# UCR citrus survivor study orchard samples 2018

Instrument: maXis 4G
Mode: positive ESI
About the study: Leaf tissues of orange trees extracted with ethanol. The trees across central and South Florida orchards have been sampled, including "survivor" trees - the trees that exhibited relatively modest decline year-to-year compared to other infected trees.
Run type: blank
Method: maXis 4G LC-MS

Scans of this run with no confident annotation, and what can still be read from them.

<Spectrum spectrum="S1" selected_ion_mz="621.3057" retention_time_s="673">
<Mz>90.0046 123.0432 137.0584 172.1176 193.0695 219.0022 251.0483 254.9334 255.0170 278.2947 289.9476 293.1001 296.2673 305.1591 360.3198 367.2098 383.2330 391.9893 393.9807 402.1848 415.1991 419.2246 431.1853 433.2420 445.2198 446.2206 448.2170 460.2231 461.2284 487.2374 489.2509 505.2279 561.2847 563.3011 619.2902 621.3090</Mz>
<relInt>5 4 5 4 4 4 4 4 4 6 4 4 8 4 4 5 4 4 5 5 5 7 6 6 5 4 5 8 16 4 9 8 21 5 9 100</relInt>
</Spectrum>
Ion C37H41N4O5+, likely [M+H]+ of C37H40N4O5; structure open. This scan alone may not settle the call. Confidence 0.73.
Fragment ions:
- m/z 123.0432 C7H7O2+
- m/z 137.0584 C6H7N3O+•
- m/z 293.1001 C13H15N3O5+•
- m/z 305.1591 C15H21N4O3+
- m/z 367.2098 C18H29N3O5+•
- m/z 383.2330 C23H31N2O3+
- m/z 402.1848 C29H24NO+
- m/z 433.2420 C22H33N4O5+ (C15H8 lost)
- m/z 446.2206 C30H28N3O+ (C7H13NO4 lost)
- m/z 448.2170 C35H28+•
- m/z 460.2231 C27H30N3O4+ (C10H11NO lost)
- m/z 487.2374 C33H31N2O2+ (C4H10N2O3 lost)
- m/z 505.2279 C36H29N2O+ (CH12N2O4 lost)
- m/z 561.2847 C35H37N4O3+ (C2H4O2 lost)
- m/z 563.3011 C35H39N4O3+ (C2H2O2 lost)
- m/z 621.3090 precursor
Chance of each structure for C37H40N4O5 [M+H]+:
- C=Cc1c(C)c2cc3nc(c4c5[nH]c(cc6nc(cc1[nH]2)C(C)=C6CC)c(C)c5C(=C)C4(O)C(=O)OC)C(CCC(=O)OCC)C3: 0.21
- something else: 0.79

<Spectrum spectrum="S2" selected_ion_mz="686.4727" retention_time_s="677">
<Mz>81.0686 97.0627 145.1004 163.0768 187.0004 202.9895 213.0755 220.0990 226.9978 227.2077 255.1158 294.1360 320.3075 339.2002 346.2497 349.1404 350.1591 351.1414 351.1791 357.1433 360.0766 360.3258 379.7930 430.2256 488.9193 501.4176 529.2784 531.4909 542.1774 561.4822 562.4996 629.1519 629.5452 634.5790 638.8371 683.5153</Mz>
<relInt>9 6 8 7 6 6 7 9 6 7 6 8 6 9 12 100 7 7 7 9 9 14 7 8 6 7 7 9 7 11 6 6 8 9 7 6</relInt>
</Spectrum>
Ion formula probably C35H70NNaO8P+.

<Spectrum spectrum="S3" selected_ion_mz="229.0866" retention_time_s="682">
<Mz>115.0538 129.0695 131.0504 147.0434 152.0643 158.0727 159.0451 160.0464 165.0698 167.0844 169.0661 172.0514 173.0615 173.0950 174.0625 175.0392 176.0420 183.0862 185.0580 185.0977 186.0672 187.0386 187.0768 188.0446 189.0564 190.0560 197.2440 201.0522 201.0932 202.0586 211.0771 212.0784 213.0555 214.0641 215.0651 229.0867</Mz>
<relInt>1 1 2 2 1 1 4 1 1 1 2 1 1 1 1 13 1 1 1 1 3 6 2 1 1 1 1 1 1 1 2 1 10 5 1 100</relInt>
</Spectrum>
Mass differences fit C2H2O to 187.0768, C3H6 to 187.0386, C2H4O2 to 169.0661. Formula candidates: C14H13O3+ (score 0.93, explains 49%). If C14H13O3+: assigned ions: 213.0555 C13H9O3+, 187.0386 C11H7O3+, 175.0392 C10H7O3+, 173.0950 C12H13O+, 165.0698 C13H9+, 147.0434 C9H7O2+, 129.0695 C10H9+, 115.0538 C9H7+. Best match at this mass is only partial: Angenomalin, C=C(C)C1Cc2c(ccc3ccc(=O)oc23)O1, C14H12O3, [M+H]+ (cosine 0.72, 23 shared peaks).

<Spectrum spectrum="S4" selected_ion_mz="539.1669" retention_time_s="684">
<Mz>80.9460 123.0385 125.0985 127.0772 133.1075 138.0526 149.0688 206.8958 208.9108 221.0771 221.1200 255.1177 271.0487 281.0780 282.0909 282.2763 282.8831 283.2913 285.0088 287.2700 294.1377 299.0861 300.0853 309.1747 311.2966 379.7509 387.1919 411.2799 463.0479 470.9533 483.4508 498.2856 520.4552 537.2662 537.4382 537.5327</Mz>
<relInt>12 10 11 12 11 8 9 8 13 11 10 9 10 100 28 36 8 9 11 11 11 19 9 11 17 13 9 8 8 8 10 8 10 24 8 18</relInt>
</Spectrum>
The ion is C30H28NaO8+. This scan alone may not settle the call. Much of the strong signal is not assigned to this ion.

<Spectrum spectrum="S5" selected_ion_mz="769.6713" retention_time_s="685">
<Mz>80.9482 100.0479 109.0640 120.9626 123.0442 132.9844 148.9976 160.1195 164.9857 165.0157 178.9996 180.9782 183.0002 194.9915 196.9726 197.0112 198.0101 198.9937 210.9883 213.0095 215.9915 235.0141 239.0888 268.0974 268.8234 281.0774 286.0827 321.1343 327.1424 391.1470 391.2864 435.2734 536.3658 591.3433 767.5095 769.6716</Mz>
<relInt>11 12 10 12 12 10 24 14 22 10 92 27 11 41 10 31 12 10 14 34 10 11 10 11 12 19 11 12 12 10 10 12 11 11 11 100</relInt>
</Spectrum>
Small ions: 123.0442 C7H7O2+. Formula: undetermined. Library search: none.

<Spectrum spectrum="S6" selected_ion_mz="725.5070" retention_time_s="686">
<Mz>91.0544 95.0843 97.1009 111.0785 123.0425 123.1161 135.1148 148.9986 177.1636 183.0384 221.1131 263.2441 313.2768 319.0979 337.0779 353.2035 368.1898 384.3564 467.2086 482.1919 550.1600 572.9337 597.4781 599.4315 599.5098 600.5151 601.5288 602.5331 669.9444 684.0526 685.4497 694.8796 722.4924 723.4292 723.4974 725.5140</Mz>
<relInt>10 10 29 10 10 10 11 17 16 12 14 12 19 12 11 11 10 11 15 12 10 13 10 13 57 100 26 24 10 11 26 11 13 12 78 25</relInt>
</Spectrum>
Ion formula probably C39H75NaO8P+. This scan alone may not settle the call.

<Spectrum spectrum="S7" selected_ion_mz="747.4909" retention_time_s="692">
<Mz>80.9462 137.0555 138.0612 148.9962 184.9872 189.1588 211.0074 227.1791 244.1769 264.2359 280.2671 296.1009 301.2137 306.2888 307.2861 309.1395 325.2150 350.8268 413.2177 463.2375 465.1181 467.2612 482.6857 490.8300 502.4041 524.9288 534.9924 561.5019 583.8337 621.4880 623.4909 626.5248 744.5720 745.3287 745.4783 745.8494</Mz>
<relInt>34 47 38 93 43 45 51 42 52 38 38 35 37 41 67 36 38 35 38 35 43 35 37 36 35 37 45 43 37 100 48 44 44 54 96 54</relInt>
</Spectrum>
Ion formula probably C41H73NaO8P+. This scan alone may not settle the call.

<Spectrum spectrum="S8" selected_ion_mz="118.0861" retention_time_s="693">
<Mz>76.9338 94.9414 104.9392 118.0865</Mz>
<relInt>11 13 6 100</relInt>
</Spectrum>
Ion formula probably C5H12NO2+. This spectrum alone may not be enough to confirm it.
